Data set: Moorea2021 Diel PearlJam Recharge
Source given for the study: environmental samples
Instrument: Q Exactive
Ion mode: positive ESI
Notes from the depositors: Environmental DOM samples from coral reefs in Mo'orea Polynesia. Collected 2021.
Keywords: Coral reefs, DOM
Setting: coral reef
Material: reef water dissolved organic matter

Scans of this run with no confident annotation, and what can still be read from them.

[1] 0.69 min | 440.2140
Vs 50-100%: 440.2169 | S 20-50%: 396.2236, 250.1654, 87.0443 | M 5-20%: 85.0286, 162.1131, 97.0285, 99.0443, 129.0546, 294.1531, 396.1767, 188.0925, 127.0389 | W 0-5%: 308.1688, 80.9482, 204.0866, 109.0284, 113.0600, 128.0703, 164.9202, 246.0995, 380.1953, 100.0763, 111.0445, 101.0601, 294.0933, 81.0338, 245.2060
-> Precursor loses CO2 to 396.2236. By mass alone: 162.1131 C7H16NO3+, 129.0546 C6H9O3+, 128.0703 C6H10NO2+, 127.0389 C6H7O3+, 113.0600 C6H9O2+, 111.0445 C6H7O2+, 109.0284 C6H5O2+, 101.0601 C5H9O2+, 100.0763 C5H10NO+, 99.0443 C5H7O2+, 97.0285 C5H5O2+, 87.0443 C4H7O2+, 85.0286 C4H5O2+, 81.0338 C5H5O+. Tentative formulas, best first: C18H34NO11+, score 0.14. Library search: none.

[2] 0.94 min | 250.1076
Vs 50-100%: 250.1080 [precursor] | M 5-20%: 232.1003 | W 0-5%: 89.0598 [C4H9O2+], 204.1021 [C12H14NO2+ loss of CH2O2], 188.1068 [C12H14NO+ loss of CH2O3], 140.0705 [C7H10NO2+], 206.1169 [C12H16NO2+ loss of CO2], 148.0760 [C9H10NO+], 186.0912 [C12H12NO+ loss of CH2O2 + H2O], 103.0395 [C4H7O3+], 126.0551 [C6H8NO2+], 164.0708 [C9H10NO2+ loss of C4H6O2], 190.0862 [C11H12NO2+ loss of C2H4O2], 85.0286 [C4H5O2+], 115.0755 [C6H11O2+], 178.0861 [C10H12NO2+ loss of C3H4O2], 214.0865 [C13H12NO2+ loss of 2 H2O], 99.0441 [C5H7O2+], 115.0392 [C5H7O3+], 232.1349, 160.1121 [C11H14N+ loss of C2H2O4], 200.0920 [C9H14NO4+ loss of C4H2], 138.0556 [C7H8NO2+], 141.0544 [C7H9O3+], 168.0648 [C8H10NO3+ loss of C5H6O], 84.0446 [C4H6NO+], 174.0923 [C11H12NO+ loss of C2H4O3]
-> Composition C13H16NO4+; not identified further.

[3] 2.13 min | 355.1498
Vs 50-100%: 355.1505 [precursor] | S 20-50%: 281.1131 [C13H17N2O5+ loss of C3H6O2], 337.1396 [C16H21N2O6+ loss of H2O], 293.1486 | M 5-20%: 319.1284 [C16H19N2O5+ loss of 2 H2O], 337.1017, 111.0443 [C6H7O2+], 338.1275, 223.1077 [C11H15N2O3+], 319.0888, 309.1071, 292.1190 [C15H18NO5+ loss of CH5NO2], 235.1083 [C12H15N2O3+], 338.0869, 291.0933, 263.1033 [C13H15N2O4+ loss of C3H8O3], 278.1042, 320.1155 | W 0-5%: 301.1171, 309.1439 [C15H21N2O5+ loss of CH2O2], 291.1320, 293.1176, 276.0884, 292.0846, 159.0807 [C11H11O+], 275.1379, 230.0817 [C13H12NO3+], 320.0800
-> Likely formula C16H22N2O7 ([M+H]+, ion C16H23N2O7+).

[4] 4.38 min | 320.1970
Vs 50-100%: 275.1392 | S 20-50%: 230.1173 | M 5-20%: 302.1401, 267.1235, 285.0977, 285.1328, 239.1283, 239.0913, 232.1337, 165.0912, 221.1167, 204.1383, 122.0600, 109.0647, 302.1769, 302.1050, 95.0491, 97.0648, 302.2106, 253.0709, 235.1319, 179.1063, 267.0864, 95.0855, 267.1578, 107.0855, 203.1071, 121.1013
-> Precursor loses C2H7N to 275.1392. By mass alone: 165.0912 C10H13O2+, 122.0600 C7H8NO+, 121.1013 C9H13+, 109.0647 C7H9O+, 107.0855 C8H11+, 97.0648 C6H9O+, 95.0855 C7H11+, 95.0491 C6H7O+. Tentative formulas, best first: C17H26N3O3+, score 0.23. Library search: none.

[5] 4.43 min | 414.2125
Vs 50-100%: 379.1390, 361.1279, 333.1333 [C18H21O6+ loss of C2H11NO2] | S 20-50%: 315.1224 [C18H19O5+ loss of C2H13NO3], 351.1444 [C18H23O7+ loss of C2H9NO], 397.1491, 287.1278 [C17H19O4+], 361.1654 [C20H25O6+ loss of 2 H2O + NH3], 343.1169, 315.1598 [C19H23O4+ loss of CH9NO4], 269.1175 [C17H17O3+], 273.1118 | M 5-20%: 305.1390 [C17H21O5+], 379.1772, 379.1005, 343.1545 [C20H23O5+ loss of H9NO3], 297.1127 [C18H17O4+], 271.1325 [C17H19O3+], 291.1227, 333.1706 [C19H25O5+ loss of CH7NO3], 259.1340, 241.1234, 245.1168, 289.1429 [C17H21O4+], 243.1379, 333.0968, 255.1021, 231.1018
-> Likely formula C20H28O8 ([M+NH4]+, ion C20H32NO8+).

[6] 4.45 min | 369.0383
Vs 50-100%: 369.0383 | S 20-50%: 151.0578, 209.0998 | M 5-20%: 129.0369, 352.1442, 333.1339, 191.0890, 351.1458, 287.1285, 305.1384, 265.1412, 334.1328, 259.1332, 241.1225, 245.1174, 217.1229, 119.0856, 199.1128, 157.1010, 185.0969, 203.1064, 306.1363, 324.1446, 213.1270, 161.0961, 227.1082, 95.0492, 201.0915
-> By mass alone: 157.1010 C12H13+, 119.0856 C9H11+, 95.0492 C6H7O+. Tentative formulas, best first: C17H18ClO3S2+, score 0.09. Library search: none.

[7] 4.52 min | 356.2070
Vs 50-100%: 321.1338, 339.1446, 303.1232, 275.1281 [C16H19O4+ loss of C2H11NO2] | S 20-50%: 257.1177 [C16H17O3+ loss of C2H13NO3], 303.1596 [C18H23O4+ loss of 2 H2O + NH3], 293.1391 [C16H21O5+ loss of C2H9NO], 321.0967, 321.1703 [C18H25O5+ loss of H2O + NH3], 229.1224 [C15H17O2+], 339.1807 [C18H27O6+ loss of NH3], 89.0598 [C4H9O2+], 293.1030 | M 5-20%: 215.1069, 339.1070, 338.1938, 203.1054, 261.1117 [C15H17O4+ loss of C3H13NO2], 275.0920, 231.1382 [C15H19O2+], 159.1175 [C12H15+], 133.0862 [C6H13O3+], 247.1332 [C15H19O3+], 187.1121 [C13H15O+], 303.0873, 247.0968, 233.1174, 259.1328 [C16H19O3+ loss of C2H11NO3]
-> Likely formula C18H26O6 ([M+NH4]+, ion C18H30NO6+).

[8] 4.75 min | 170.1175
Vs 50-100%: 86.0966 [C5H12N+ loss of C4H4O2] | S 20-50%: 128.1070 [C7H14NO+ loss of C2H2O] | M 5-20%: 170.1178 [precursor] | W 0-5%: 86.0602, 138.0555
-> Likely formula C9H15NO2 ([M+H]+, ion C9H16NO2+).

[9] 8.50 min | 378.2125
Vs 50-100%: 143.0704 [C7H11O3+] | M 5-20%: 125.0598 [C7H9O2+], 97.0647 [C6H9O+], 343.1552, 83.0494 [C5H7O+] | W 0-5%: 361.2020, 99.0442 [C5H7O2+], 361.1629, 343.1921, 157.0858 [C8H13O3+], 80.9480, 121.1017, 95.0493, 93.0696, 315.1580, 95.0851, 81.0703, 131.0773, 79.0541, 169.8089
-> Tentative composition C17H32NO8+.

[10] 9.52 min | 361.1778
Vs 50-100%: 361.1793 [precursor], 99.0442 [C5H7O2+] | M 5-20%: 93.0700 [C7H9+], 107.0856 [C8H11+], 133.1006 [C10H13+], 119.0852 [C9H11+], 109.1013 [C8H13+], 95.0853 [C7H11+], 343.2271, 105.0698 [C8H9+], 111.0809 [C7H11O+], 329.1717, 315.1953, 135.1160 [C10H15+], 95.0491 [C6H7O+], 171.1165 [C13H15+], 109.0647 [C7H9O+], 343.1895, 151.1120 [C10H15O+], 85.0647 [C5H9O+], 80.9481, 121.9407, 157.1007 [C12H13+], 173.0961 [C12H13O+], 125.0961 [C8H13O+] | W 0-5%: 101.0596 [C5H9O2+], 121.0647 [C8H9O+], 157.8043
-> Tentative composition C19H30KO4+.

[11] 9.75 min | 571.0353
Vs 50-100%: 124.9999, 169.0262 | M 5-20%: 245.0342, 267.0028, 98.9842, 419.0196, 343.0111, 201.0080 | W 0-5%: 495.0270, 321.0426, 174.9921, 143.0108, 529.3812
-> Likely formula C16H32Cl4O9P2 ([M+H]+, ion C16H33Cl4O9P2+).
Chance of each structure for C16H32Cl4O9P2 [M+H]+: CC(Cl)COP(=O)(OCCOCCOP(=O)(OCC(C)Cl)OCC(C)Cl)OCC(C)Cl (0.22) | CC(CCl)OP(=O)(OCCOCCOP(=O)(OC(C)CCl)OC(C)CCl)OC(C)CCl (0.19) | O=P(OCCCCl)(OCCCCl)OCCOCCOP(=O)(OCCCCl)OCCCCl (0.04) | not listed (0.55)

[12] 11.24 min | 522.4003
Vs 50-100%: 111.1169 [C8H15+], 199.1694 [C12H23O2+] | S 20-50%: 199.1330 [C11H19O3+] | M 5-20%: 213.1486 [C12H21O3+], 109.1017 [C8H13+], 274.2001 | W 0-5%: 243.1590 [C13H23O4+], 275.1850, 154.1226, 269.1742, 103.0756, 121.1010, 95.0853, 137.0959, 113.0959, 83.0854, 289.2021, 99.0441, 453.1265, 93.0696, 398.8070
-> Tentative composition C27H56NO8+.

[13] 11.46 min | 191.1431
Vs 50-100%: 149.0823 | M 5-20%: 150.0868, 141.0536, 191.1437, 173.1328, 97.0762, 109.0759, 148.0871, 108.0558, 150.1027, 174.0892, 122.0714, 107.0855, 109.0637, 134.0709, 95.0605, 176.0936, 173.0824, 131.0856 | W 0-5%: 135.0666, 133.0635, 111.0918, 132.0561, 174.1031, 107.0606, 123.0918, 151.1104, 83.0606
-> Composition C13H19O+; not identified further. Another ion of the same compound would help confirm this. Some main peaks are unassigned, so the spectrum may be mixed.
